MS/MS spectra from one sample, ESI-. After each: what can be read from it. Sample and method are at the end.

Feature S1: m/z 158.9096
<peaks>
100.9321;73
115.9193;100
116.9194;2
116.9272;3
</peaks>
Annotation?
Likely inorganic or metal-containing ion. The spectrum may be mixed. Observed at 4.9 min. CE 21.5.

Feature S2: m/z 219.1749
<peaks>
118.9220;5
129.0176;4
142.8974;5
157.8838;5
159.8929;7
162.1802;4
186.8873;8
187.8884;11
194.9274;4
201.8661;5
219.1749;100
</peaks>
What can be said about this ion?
Likely inorganic or metal-containing ion. This scan alone may not settle the call. The spectrum may be mixed. Observed at 5.4 min. CE 21.5.

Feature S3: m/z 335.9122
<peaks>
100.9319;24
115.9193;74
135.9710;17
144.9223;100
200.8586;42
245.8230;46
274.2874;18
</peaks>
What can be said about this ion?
Likely inorganic or metal-containing ion. Observed at 5.5 min. CE 21.5.

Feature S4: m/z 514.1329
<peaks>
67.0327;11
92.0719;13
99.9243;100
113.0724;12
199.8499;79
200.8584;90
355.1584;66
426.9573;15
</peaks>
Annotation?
No formula scored well. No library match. Observed at 6.1 min. CE 21.5.

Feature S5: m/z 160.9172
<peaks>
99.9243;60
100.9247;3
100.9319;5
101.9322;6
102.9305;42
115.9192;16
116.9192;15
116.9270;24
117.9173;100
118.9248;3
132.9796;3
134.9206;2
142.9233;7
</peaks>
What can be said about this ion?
Likely inorganic or metal-containing ion. The spectrum may be mixed. Observed at 6.2 min. CE 21.5.

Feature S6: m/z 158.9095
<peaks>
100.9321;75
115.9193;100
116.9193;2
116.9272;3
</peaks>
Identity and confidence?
Likely inorganic or metal-containing ion. The spectrum may be mixed. Observed at 6.2 min. CE 21.5.

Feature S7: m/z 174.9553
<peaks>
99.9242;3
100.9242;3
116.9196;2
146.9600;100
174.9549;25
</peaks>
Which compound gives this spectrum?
Likely inorganic or metal-containing ion. Observed at 6.4 min. CE 21.5.

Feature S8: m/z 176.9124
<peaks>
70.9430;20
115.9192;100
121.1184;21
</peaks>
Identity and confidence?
Likely inorganic or metal-containing ion. This scan alone may not settle the call. Observed at 6.6 min. CE 21.5.

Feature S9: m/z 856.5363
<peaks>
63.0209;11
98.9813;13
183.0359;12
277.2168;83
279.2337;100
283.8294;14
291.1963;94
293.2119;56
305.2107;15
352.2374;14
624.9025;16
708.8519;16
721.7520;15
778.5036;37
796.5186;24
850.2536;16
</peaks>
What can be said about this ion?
C45H79NO12P-; most likely C44H78NO10P as [M+HCOO]-. No structure assigned. Likely class: Glycerophospholipids. This scan alone may not settle the call. Observed at 6.8 min. CE 21.5.

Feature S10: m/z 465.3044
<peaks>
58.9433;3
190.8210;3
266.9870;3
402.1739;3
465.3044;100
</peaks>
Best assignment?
Best ion formula, uncertain: C27H45O4S-. Observed at 6.9 min. CE 21.5.

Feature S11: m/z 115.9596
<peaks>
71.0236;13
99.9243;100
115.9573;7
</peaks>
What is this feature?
Likely inorganic or metal-containing ion. This scan alone may not settle the call. The spectrum may be mixed. Observed at 7.5 min. CE 21.5.

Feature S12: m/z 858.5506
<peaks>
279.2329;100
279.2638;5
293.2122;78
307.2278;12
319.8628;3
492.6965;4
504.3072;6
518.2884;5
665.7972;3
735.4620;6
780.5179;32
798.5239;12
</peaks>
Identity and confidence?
C45H81NO12P-; most likely C44H80NO10P as [M+HCOO]-. No structure assigned. Observed at 7.8 min. CE 21.5.

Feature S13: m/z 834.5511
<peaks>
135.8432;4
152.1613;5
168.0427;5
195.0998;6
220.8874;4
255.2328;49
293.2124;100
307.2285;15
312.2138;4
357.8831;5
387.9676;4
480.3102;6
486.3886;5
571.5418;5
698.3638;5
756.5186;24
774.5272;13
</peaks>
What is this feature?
Probably PC 34:2;O2, C42H80NO10P, as [M+HCOO]-. Observed at 8.6 min. CE 21.5.

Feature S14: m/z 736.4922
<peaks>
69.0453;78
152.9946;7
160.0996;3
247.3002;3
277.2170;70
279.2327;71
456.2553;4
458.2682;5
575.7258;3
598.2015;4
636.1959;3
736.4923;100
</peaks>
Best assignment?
Composition C41H71NO8P-; not identified further. Likely class: Glycerophospholipids. This scan alone may not settle the call. Observed at 8.7 min. CE 21.5.

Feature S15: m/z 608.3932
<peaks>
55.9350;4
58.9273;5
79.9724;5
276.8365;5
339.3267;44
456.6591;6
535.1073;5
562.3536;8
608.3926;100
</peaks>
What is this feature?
Best ion formula, uncertain: C30H59NO9P-. Likely class: Glycerophospholipids. This scan alone may not settle the call. Observed at 8.9 min. CE 21.5.

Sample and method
Organism or sample type: Solanum lycopersicum
Instrument: Thermo Q Exactive Plus Orbitrap
Strain: Moneymaker
Extract: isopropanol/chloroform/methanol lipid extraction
Treatment: control (no waterlogging)
Method: C30 reversed phase, negative mode
Material: roots
This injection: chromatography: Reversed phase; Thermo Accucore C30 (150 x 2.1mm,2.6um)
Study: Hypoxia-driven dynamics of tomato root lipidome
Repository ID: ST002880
